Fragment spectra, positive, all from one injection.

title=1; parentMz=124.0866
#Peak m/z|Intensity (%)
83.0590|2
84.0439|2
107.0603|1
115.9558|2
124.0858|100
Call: Mass differences fit NH3 to 107.0603. Composition C6H10N3+; not identified further. This scan alone may not settle the call. It comes off at 850 s.

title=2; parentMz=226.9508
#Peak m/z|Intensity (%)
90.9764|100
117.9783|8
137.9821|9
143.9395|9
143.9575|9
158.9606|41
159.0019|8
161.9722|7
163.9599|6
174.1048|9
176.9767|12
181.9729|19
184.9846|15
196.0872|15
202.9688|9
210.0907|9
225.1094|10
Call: Reads as inorganic or metal-containing ion. This scan alone may not settle the call. It comes off at 849 s.

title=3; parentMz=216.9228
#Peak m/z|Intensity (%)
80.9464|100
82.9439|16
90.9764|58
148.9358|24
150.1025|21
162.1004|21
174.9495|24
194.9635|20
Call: Likely salt cluster ion: C2O2ClF3Na3+. It comes off at 829 s.

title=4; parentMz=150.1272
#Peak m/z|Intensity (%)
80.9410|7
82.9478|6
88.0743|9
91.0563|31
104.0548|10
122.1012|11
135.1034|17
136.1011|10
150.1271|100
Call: Composition C10H16N+; not identified further. This scan alone may not settle the call. It comes off at 857 s.

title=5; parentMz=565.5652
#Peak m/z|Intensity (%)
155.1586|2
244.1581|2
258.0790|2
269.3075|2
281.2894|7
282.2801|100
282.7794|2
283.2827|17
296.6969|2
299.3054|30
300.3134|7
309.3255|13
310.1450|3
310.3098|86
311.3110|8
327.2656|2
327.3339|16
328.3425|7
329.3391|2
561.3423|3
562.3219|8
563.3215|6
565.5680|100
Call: Assigned ions: 310.3098 C20H40NO+, 309.3255 C20H41N2+, 299.3054 C18H39N2O+, 282.2801 C18H36NO+. Tentatively N-[2-(hexadecanoylamino)ethyl]octadecanamide, CCCCCCCCCCCCCCCCCC(=O)NCCNC(=O)CCCCCCCCCCCCCCC or a related isomer (C36H72N2O2, [M+H]+). It comes off at 842 s.
Structure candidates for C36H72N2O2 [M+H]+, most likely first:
  0.42 N-[2-(hexadecanoylamino)ethyl]octadecanamide, CCCCCCCCCCCCCCCCCC(=O)NCCNC(=O)CCCCCCCCCCCCCCC
  0.58 something else

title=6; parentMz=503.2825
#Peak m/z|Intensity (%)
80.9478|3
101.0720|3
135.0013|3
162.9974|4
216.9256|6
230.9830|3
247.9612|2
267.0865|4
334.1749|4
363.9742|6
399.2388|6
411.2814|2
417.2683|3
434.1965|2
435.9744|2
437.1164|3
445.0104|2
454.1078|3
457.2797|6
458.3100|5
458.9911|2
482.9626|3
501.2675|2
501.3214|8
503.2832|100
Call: Mass differences fit CH2O2 to 457.2797. Small ions: 101.0720 C4H9N2O+. No confident formula. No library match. It comes off at 832 s.

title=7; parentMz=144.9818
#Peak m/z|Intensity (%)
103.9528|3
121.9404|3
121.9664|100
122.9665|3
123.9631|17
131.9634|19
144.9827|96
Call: Reads as inorganic or metal-containing ion. It comes off at 858 s.

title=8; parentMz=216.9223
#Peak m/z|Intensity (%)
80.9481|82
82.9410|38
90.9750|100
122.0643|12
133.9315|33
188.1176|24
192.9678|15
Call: Reads as inorganic or metal-containing ion. It comes off at 828 s.

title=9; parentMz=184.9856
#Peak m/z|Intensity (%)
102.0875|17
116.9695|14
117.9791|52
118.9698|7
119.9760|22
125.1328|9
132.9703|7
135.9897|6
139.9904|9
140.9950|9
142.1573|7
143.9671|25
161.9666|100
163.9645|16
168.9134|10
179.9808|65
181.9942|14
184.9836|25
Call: Reads as inorganic or metal-containing ion. It comes off at 850 s.

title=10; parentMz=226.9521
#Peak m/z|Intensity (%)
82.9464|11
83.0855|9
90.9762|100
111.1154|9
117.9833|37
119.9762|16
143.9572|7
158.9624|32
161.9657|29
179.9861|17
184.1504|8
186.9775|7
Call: Reads as inorganic or metal-containing ion. It comes off at 848 s.

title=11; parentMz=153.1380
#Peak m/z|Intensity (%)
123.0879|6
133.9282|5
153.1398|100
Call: Ion formula probably C9H17N2+. This scan alone may not settle the call. It comes off at 831 s.

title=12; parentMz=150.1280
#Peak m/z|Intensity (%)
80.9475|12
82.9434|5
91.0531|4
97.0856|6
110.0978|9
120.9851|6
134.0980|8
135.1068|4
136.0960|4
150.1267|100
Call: Peaks explained: 110.0978 C7H12N+, 91.0531 C7H7+. Ion formula probably C10H16N+. It comes off at 825 s.

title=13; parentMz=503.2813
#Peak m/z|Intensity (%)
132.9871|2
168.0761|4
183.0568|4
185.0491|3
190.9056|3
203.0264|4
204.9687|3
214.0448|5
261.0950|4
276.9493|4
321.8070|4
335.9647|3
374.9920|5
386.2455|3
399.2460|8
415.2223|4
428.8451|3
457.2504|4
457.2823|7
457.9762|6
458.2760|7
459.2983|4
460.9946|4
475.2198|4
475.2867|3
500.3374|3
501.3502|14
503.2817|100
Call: Mass differences fit CO to 475.2867. No confident formula. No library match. It comes off at 860 s.

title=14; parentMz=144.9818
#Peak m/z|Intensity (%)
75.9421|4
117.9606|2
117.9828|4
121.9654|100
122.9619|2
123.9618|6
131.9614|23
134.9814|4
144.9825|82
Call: Reads as inorganic or metal-containing ion. It comes off at 857 s.

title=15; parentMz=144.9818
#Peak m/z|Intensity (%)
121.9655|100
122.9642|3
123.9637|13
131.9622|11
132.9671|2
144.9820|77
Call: Reads as inorganic or metal-containing ion. It comes off at 856 s.

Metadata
Sample origin: Mus musculus
Instrument: maXis
Treatment: saline, no Streptococcus
Material: fluid
Data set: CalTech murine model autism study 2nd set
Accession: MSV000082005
